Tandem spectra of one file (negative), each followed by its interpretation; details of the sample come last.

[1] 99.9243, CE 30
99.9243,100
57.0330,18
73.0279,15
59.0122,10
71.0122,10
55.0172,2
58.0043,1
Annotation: No confident match or formula. Retention time: 10.0 min.

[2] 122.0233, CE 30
122.0233,100 (C6H4NO2- precursor)
94.0283,47 (C5H4NO- loss of CO)
95.0123,8 (C5H3O2- loss of HCN)
61.9866,4
94.9788,3
66.0332,3 (C4H4N- loss of C2O2)
Annotation: Ion C6H4NO2-, likely [M-H]- of C6H5NO2; structure open. Retention time: 10.0 min.

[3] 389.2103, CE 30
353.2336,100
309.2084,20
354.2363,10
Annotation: Losses from the precursor: HCl to 353.2336. Tentative formulas, best first: C21H30ClN4O- (score 0.12, explains 66%). Retention time: 10.0 min.

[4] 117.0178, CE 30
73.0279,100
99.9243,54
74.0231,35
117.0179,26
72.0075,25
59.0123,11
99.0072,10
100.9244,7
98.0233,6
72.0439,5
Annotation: Losses from the precursor: CO2 to 73.0279. By mass alone: 73.0279 C3H5O2-, 72.0075 C2H2NO2-, 59.0123 C2H3O2-. The spectrum may be mixed. Retention time: 10.0 min.

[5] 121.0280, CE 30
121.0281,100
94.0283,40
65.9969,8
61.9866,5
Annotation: Tentative composition C7H5O2-. Retention time: 10.0 min.

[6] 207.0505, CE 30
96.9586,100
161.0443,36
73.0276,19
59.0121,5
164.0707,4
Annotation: Ion formula C7H11O7-; adduct and structure open. Retention time: 10.0 min.

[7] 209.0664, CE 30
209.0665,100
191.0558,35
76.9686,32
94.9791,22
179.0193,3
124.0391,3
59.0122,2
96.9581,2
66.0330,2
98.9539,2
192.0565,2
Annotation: Tentative composition C8H15O4S-. The selected precursor is its M+2 isotope peak. Retention time: 10.0 min.

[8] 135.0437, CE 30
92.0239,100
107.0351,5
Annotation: Ion C8H7O2-, likely [M-H]- of C8H8O2; structure open. The spectrum may be mixed. Retention time: 10.0 min.

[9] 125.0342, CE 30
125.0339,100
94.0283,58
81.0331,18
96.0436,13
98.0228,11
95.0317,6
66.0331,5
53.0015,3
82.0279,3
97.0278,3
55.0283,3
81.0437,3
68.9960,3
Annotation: Ion C5H5N2O2-, likely [M-H]- of C5H6N2O2; structure open. Retention time: 10.0 min.

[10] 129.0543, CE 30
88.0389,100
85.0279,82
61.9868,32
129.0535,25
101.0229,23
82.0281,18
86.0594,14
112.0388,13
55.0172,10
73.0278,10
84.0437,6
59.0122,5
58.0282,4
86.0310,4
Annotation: By mass alone: 88.0389 C3H6NO2-, 73.0278 C3H5O2-, 59.0122 C2H3O2-, 55.0172 C3H3O-. The spectrum may be mixed. Retention time: 10.0 min.

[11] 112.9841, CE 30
68.9941,100 (CF3- loss of CO2)
85.0279,8
112.9843,6 (C2F3O2- precursor)
Annotation: [M-H]- of C2HF3O2, probably Trifluoroacetic acid, O=C(O)C(F)(F)F. Class: Carboxylic acids and derivatives. Retention time: 10.0 min.
Chance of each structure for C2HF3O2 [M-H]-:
- Trifluoroacetic acid, O=C(O)C(F)(F)F (81%)
- none of these (19%)

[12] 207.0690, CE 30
96.9586,100 (HO4S-)
207.0689,75 (C8H15O4S- precursor)
161.0444,26
73.0279,15 (C3H5O2-)
Annotation: Ion C8H15O4S-, likely [M-H]- of C8H16O4S; structure open. The spectrum may be mixed. Retention time: 10.1 min.

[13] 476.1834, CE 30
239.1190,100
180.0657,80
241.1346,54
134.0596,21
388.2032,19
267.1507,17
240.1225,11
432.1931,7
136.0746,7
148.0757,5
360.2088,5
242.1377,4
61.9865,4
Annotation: Tentative formulas, best first: C24H31NO7P- (score 0.47, explains 92%). Retention time: 10.0 min.

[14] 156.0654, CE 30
156.0654,100 (C7H10NO3- precursor)
114.0544,31 (C5H8NO2- loss of C2H2O)
113.0592,21 (C6H9O2- loss of HNCO)
115.9192,11
127.0019,9
84.0436,8 (C4H6NO- loss of C3H4O2)
112.0750,8 (C6H10NO- loss of CO2)
111.0800,7
112.0386,7 (C5H6NO2- loss of C2H4O)
85.0023,6
113.0340,6
111.0184,6
97.0023,5
128.0334,5 (C5H6NO3- loss of C2H4)
83.0121,5 (C4H3O2- loss of C3H7NO)
84.0073,5 (C3H2NO2- loss of C4H8O)
Annotation: Tentative composition C7H10NO3-. Retention time: 10.0 min.

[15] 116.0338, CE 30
73.0279,100 (C3H5O2- loss of HNCO)
99.9242,93
116.0338,30 (C4H6NO3- precursor)
98.0232,27 (C4H4NO2- loss of H2O)
72.0439,18 (C3H6NO- loss of CO2)
74.0231,12 (C2H4NO2- loss of C2H2O)
99.0072,12 (C4H3O3- loss of NH3)
59.0124,10 (C2H3O2- loss of C2H3NO)
71.0484,7
88.0386,5 (C3H6NO2- loss of CO)
71.0122,4 (C3H3O2- loss of CH3NO)
Annotation: Ion C4H6NO3-, likely [M-H]- of C4H7NO3; structure open. This scan alone may not settle the call. The spectrum may be mixed. Retention time: 10.0 min.
Chance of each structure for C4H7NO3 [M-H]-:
- Succinamic acid, NC(=O)CCC(=O)O (44%)
- 3-amino-2-methyl-3-oxopropanoic acid, CC(C(N)=O)C(=O)O (5%)
- none of these (51%)

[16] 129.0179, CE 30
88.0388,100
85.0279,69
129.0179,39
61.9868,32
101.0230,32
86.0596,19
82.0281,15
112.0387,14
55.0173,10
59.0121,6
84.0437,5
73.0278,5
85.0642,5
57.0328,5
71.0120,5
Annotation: Tentative composition C5H5O4-. Possibly formed in the source. The spectrum may be mixed. Retention time: 10.0 min.

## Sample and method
Species: Mus musculus
Instrument: Thermo Q Exactive Orbitrap
Strain: C57BL/6
Time: day 21 after surgery
Treatment: unilateral ischemia-reperfusion (UIR)
Method: negative mode
Material: kidney
Run details: fg-4592(10 mg/kg): 10
Study: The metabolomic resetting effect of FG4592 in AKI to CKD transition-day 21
